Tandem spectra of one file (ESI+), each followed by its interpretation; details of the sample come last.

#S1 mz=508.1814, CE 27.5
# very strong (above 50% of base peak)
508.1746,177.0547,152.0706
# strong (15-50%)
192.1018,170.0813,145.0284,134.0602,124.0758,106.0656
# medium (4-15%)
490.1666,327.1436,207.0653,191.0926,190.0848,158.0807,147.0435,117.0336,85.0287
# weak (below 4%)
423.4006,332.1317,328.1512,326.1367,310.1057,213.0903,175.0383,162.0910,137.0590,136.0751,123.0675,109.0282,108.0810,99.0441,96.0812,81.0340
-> Fragments with one fitting formula: 170.0813 C8H12NO3+, 152.0706 C8H10NO2+, 124.0758 C7H10NO+, 106.0656 C7H8N+. Formula: undetermined. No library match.

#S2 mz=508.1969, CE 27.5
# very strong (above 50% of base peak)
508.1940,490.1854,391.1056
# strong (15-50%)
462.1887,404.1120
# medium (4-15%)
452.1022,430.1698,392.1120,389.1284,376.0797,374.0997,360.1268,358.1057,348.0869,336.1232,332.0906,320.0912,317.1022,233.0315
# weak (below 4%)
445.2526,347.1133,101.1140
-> Precursor loses H2O to 490.1854. Tentative formulas, best first: C20H34N3O10S+, score 0.09. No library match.

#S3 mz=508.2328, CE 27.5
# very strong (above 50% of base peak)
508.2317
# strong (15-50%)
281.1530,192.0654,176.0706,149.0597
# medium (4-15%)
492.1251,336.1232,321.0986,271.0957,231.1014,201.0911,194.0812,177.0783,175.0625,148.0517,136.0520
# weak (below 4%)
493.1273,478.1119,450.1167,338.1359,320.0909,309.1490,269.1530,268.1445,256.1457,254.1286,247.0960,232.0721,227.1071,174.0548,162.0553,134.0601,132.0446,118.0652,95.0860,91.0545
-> Ion formula probably C29H34NO7+.
Annotated peaks: 136.0520 C8H8O2+• | 148.0517 C9H8O2+• | 149.0597 C9H9O2+ | 175.0625 C10H9NO2+• | 176.0706 C10H10NO2+ | 177.0783 C10H11NO2+• | 192.0654 C10H10NO3+ | 194.0812 C10H12NO3+ | 201.0911 C13H13O2+ | 231.1014 C14H15O3+ | 269.1530 C18H21O2+ | 271.0957 C16H15O4+ | 281.1530 C19H21O2+ | 320.0909 C19H14NO4+ | 321.0986 C19H15NO4+• | 336.1232 C20H18NO4+ | 508.2317 C29H34NO7+ (precursor)

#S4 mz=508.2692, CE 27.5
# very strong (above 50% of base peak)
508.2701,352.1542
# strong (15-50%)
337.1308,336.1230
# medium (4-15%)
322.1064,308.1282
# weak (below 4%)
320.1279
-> Likely formula C30H38NO6 ([M]+, ion C30H38NO6+). Class: Isoquinolines and derivatives.
Annotated peaks: 308.1282 C19H18NO3+ | 322.1064 C19H16NO4+ | 336.1230 C20H18NO4+ | 337.1308 C20H19NO4+• | 352.1542 C21H22NO4+ | 508.2701 C30H38NO6+ (precursor)

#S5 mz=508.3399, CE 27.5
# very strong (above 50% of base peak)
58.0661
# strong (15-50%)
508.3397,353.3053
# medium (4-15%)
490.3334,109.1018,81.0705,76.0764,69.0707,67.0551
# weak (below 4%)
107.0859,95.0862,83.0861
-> Fragments with one fitting formula: 109.1018 C8H13+, 76.0764 C3H10NO+. Formula: undetermined. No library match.

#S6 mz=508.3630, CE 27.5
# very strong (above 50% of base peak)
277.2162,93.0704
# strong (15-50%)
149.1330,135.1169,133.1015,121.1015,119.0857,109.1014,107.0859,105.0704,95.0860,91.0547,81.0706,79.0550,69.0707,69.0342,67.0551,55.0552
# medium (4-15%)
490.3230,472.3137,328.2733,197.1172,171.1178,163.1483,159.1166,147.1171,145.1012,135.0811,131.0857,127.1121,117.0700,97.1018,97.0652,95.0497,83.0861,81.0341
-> Ion formula probably C29H50NO6+.
Annotated peaks: 55.0552 C4H7+ | 67.0551 C5H7+ | 69.0342 C4H5O+ | 69.0707 C5H9+ | 79.0550 C6H7+ | 81.0341 C5H5O+ | 81.0706 C6H9+ | 83.0861 C6H11+ | 91.0547 C7H7+ | 93.0704 C7H9+ | 95.0497 C6H7O+ | 95.0860 C7H11+ | 97.0652 C6H9O+ | 97.1018 C7H13+ | 105.0704 C8H9+ | 107.0859 C8H11+ | 109.1014 C8H13+ | 117.0700 C9H9+ | 119.0857 C9H11+ | 121.1015 C9H13+ | 127.1121 C8H15O+ | 131.0857 C10H11+ | 133.1015 C10H13+ | 135.0811 C9H11O+ | 135.1169 C10H15+ | 145.1012 C11H13+ | 147.1171 C11H15+ | 149.1330 C11H17+ | 159.1166 C12H15+ | 163.1483 C12H19+ | 171.1178 C13H15+ | 197.1172 C11H17O3+ | 277.2162 C18H29O2+

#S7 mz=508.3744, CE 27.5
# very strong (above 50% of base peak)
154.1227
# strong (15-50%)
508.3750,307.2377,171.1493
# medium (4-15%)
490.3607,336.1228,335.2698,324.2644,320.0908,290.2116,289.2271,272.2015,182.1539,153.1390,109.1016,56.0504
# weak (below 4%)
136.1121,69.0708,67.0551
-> Likely formula C28H49N3O5 ([M+H]+, ion C28H50N3O5+).
Annotated peaks: 56.0504 C3H6N+ | 109.1016 C8H13+ | 153.1390 C9H17N2+ | 154.1227 C9H16NO+ | 171.1493 C9H19N2O+ | 182.1539 C11H20NO+ | 272.2015 C18H26NO+ | 289.2271 C18H29N2O+ | 290.2116 C18H28NO2+ | 307.2377 C18H31N2O2+ | 324.2644 C18H34N3O2+ | 335.2698 C20H35N2O2+ | 508.3750 C28H50N3O5+ (precursor)

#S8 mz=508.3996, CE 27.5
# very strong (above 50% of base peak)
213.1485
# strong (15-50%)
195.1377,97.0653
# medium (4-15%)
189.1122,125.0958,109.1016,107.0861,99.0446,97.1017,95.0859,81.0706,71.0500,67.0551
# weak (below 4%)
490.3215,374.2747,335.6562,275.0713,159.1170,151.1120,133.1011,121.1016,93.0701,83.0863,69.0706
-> Ion formula probably C30H54NO5+.
Annotated peaks: 67.0551 C5H7+ | 71.0500 C4H7O+ | 81.0706 C6H9+ | 95.0859 C7H11+ | 97.0653 C6H9O+ | 97.1017 C7H13+ | 99.0446 C5H7O2+ | 107.0861 C8H11+ | 109.1016 C8H13+ | 125.0958 C8H13O+ | 189.1122 C9H17O4+ | 195.1377 C12H19O2+ | 213.1485 C12H21O3+

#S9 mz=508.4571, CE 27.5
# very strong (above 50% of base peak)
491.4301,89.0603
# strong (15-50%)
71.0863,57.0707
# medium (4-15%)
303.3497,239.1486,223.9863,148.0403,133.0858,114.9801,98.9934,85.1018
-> Precursor loses NH3 to 491.4301. Fragments with one fitting formula: 133.0858 C6H13O3+, 89.0603 C4H9O2+, 85.1018 C6H13+. Often a marker: 89.0603 (polyethylene glycol unit); isomers are possible. Formula: undetermined. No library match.

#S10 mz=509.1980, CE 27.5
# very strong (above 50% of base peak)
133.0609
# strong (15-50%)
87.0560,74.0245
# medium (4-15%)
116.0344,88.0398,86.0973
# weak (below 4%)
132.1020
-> Tentative formulas, best first: C20H33N2O13+, score 0.82. The first would be C20H32N2O13 as [M+H]+. Under C20H33N2O13+: main product ions: 133.0609 C4H9N2O3+, 116.0344 C4H6NO3+, 88.0398 C3H6NO2+, 87.0560 C3H7N2O+, 86.0973 C5H12N+, 74.0245 C2H4NO2+. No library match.

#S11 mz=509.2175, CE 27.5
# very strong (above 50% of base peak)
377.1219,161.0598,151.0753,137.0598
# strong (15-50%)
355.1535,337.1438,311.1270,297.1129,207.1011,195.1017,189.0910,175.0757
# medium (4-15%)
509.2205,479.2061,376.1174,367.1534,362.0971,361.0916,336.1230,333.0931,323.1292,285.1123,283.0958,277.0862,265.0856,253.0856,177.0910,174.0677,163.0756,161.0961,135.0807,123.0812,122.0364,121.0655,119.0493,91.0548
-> Likely formula C29H32O8 ([M+H]+, ion C29H33O8+).
Annotated peaks: 91.0548 C7H7+ | 119.0493 C8H7O+ | 121.0655 C8H9O+ | 123.0812 C8H11O+ | 135.0807 C9H11O+ | 137.0598 C8H9O2+ | 151.0753 C9H11O2+ | 161.0598 C10H9O2+ | 161.0961 C11H13O+ | 163.0756 C10H11O2+ | 175.0757 C11H11O2+ | 177.0910 C11H13O2+ | 189.0910 C12H13O2+ | 195.1017 C11H15O3+ | 207.1011 C12H15O3+ | 253.0856 C16H13O3+ | 265.0856 C17H13O3+ | 277.0862 C18H13O3+ | 283.0958 C17H15O4+ | 285.1123 C17H17O4+ | 297.1129 C18H17O4+ | 311.1270 C19H19O4+ | 323.1292 C20H19O4+ | 337.1438 C21H21O4+ | 355.1535 C21H23O5+ | 361.0916 C18H17O8+ | 367.1534 C22H23O5+ | 377.1219 C19H21O8+ | 479.2061 C28H31O7+ | 509.2205 C29H33O8+ (precursor)

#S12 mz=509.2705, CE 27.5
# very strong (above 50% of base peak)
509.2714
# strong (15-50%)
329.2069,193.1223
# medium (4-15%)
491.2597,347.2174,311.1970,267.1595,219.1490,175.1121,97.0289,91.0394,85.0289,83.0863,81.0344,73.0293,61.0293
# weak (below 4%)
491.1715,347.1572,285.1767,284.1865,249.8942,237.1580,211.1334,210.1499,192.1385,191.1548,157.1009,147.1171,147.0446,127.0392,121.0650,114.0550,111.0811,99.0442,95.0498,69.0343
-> Precursor loses H2O to 491.2597, C6H10O5 to 347.2174, C6H12O6 to 329.2069. Fragments with one fitting formula: 157.1009 C12H13+, 147.1171 C11H15+, 127.0392 C6H7O3+, 121.0650 C8H9O+, 111.0811 C7H11O+, 97.0289 C5H5O2+, 95.0498 C6H7O+, 91.0394 C3H7O3+, 85.0289 C4H5O2+, 83.0863 C6H11+. Formula: undetermined. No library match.

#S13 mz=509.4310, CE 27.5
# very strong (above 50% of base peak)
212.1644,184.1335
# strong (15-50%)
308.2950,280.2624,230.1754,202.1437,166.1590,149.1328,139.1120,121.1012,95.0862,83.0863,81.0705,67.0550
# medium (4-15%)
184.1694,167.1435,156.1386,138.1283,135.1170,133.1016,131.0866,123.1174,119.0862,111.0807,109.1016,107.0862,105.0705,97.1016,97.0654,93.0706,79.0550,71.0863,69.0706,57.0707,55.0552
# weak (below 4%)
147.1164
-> Tentative formulas, best first: C30H57N2O4+, score 0.66. Under C30H57N2O4+: main product ions: 308.2950 C20H38NO+, 230.1754 C12H24NO3+, 212.1644 C12H22NO2+, 202.1437 C10H20NO3+, 184.1694 C11H22NO+, 184.1335 C10H18NO2+, 167.1435 C11H19O+, 166.1590 C11H20N+, 156.1386 C9H18NO+, 149.1328 C11H17+, 139.1120 C9H15O+, 138.1283 C9H16N+, 135.1170 C10H15+, 133.1016 C10H13+, 131.0866 C10H11+, 123.1174 C9H15+, 121.1012 C9H13+, 119.0862 C9H11+, 111.0807 C7H11O+, 109.1016 C8H13+, 107.0862 C8H11+, 105.0705 C8H9+, 97.1016 C7H13+, 97.0654 C6H9O+, 95.0862 C7H11+, 93.0706 C7H9+, 83.0863 C6H11+, 81.0705 C6H9+, 79.0550 C6H7+, 71.0863 C5H11+, 69.0706 C5H9+, 67.0550 C5H7+, 57.0707 C4H9+, 55.0552 C4H7+. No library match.

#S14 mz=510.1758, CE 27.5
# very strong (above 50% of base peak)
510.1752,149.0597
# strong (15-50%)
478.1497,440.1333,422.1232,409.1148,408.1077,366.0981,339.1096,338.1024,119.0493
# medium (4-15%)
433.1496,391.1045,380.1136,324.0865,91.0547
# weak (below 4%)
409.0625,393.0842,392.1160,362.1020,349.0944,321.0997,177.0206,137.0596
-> Precursor loses CH4O to 478.1497. Tentative formulas, best first: C27H28NO9+, score 0.87. Under C27H28NO9+: fragments: 478.1497 C26H24NO8+, 440.1333 C23H22NO8+, 433.1496 C22H25O9+, 422.1232 C23H20NO7+, 408.1077 C22H18NO7+, 380.1136 C21H18NO6+, 366.0981 C20H16NO6+, 338.1024 C19H16NO5+, 324.0865 C18H14NO5+, 149.0597 C9H9O2+, 119.0493 C8H7O+, 91.0547 C7H7+. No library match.

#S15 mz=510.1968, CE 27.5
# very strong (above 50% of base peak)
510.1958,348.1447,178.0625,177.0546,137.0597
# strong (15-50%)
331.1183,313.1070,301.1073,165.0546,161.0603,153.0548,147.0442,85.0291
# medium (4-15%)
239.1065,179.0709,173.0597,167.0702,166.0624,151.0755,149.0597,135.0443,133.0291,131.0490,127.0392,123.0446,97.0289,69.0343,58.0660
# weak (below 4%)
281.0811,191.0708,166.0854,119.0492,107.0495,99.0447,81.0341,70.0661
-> Ion formula probably C24H32NO11+.
Annotated peaks: 69.0343 C4H5O+ | 85.0291 C4H5O2+ | 97.0289 C5H5O2+ | 123.0446 C7H7O2+ | 127.0392 C6H7O3+ | 131.0490 C9H7O+ | 133.0291 C8H5O2+ | 135.0443 C8H7O2+ | 137.0597 C8H9O2+ | 147.0442 C9H7O2+ | 149.0597 C9H9O2+ | 151.0755 C9H11O2+ | 153.0548 C8H9O3+ | 161.0603 C10H9O2+ | 165.0546 C9H9O3+ | 167.0702 C9H11O3+ | 173.0597 C11H9O2+ | 177.0546 C10H9O3+ | 178.0625 C10H10O3+• | 179.0709 C10H11O3+ | 239.1065 C16H15O2+ | 301.1073 C17H17O5+ | 313.1070 C18H17O5+ | 331.1183 C18H19O6+ | 348.1447 C18H22NO6+ | 510.1958 C24H32NO11+ (precursor)

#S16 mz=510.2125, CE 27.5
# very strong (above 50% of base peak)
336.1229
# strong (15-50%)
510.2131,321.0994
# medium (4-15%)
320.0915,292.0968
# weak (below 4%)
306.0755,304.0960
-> Tentative formulas, best first: C28H32NO8+, score 0.84. The first would be C28H31NO8 as [M+H]+. Under C28H32NO8+: fragment formulas: 336.1229 C20H18NO4+, 320.0915 C19H14NO4+, 292.0968 C18H14NO3+. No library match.

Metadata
Source given for the study: Coptis chinensis
Acquired on: Q Exactive
Study: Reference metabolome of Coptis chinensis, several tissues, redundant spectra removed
